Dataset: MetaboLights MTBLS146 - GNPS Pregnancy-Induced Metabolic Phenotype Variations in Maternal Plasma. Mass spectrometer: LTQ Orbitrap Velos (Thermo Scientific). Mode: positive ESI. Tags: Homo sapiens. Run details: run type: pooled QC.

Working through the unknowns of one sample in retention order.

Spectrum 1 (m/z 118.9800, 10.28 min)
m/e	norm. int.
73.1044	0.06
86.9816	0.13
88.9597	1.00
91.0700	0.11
Reads as inorganic or metal-containing ion. A better scan would help confirm this. (p = 0.78)

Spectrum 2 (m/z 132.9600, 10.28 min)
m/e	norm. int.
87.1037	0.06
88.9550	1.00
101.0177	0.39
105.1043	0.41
Reads as inorganic or metal-containing ion. A better scan would help confirm this. (p = 0.78)

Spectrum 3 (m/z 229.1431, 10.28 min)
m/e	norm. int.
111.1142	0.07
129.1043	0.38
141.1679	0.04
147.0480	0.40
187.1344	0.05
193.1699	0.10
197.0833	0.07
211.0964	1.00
Tentative composition C12H21O4+. A better scan would help confirm this. Some main peaks are unassigned, so the spectrum may be mixed.

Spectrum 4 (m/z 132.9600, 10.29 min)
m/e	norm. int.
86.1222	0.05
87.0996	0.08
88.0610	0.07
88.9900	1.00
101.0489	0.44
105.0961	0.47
Reads as inorganic or metal-containing ion. A better scan would help confirm this. (p = 0.78)

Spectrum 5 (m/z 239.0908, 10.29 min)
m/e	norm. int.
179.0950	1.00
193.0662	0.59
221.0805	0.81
Tentative composition C12H15O5+. A better scan would help confirm this. Some main peaks are unassigned, so the spectrum may be mixed.

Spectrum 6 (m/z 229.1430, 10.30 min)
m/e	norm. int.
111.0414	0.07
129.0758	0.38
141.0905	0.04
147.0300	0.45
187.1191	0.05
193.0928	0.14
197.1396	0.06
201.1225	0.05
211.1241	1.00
Tentative composition C12H21O4+. A better scan would help confirm this. Some main peaks are unassigned, so the spectrum may be mixed.

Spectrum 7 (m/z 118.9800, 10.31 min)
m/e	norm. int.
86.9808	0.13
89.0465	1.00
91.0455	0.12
Reads as inorganic or metal-containing ion. A better scan would help confirm this. (p = 0.78)

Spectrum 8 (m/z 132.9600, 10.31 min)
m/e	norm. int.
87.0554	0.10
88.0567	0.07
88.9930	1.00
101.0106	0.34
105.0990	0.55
Reads as inorganic or metal-containing ion. A better scan would help confirm this. (p = 0.78)

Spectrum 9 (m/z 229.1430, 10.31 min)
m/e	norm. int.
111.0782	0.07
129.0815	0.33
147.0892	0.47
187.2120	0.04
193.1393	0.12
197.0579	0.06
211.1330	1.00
Tentative composition C12H21O4+. A better scan would help confirm this. (p = 0.85).
Peaks: 211.1330 C12H19O3+ (loss of H2O)

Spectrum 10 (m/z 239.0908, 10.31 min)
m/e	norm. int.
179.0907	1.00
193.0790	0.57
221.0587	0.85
Tentative composition C12H15O5+. A better scan would help confirm this. Some main peaks are unassigned, so the spectrum may be mixed.

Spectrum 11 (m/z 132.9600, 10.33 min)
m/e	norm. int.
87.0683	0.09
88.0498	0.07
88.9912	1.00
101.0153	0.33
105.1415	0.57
Reads as inorganic or metal-containing ion. A better scan would help confirm this. (p = 0.78)

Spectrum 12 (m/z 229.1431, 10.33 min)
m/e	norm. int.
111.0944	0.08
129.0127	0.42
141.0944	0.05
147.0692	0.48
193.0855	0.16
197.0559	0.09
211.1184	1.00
Tentative composition C12H21O4+. A better scan would help confirm this. Some main peaks are unassigned, so the spectrum may be mixed.

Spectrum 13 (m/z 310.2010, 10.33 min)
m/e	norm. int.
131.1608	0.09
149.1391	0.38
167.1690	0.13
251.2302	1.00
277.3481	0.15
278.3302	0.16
Tentative composition C15H29NNaO4+. This ion alone may not settle the call. Some main peaks are unassigned, so the spectrum may be mixed.

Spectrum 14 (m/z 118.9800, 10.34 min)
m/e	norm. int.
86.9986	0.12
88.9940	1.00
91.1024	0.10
Reads as inorganic or metal-containing ion. A better scan would help confirm this. (p = 0.78)

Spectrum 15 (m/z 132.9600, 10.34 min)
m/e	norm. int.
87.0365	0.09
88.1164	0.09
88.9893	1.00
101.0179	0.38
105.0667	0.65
Reads as inorganic or metal-containing ion. A better scan would help confirm this. (p = 0.78)
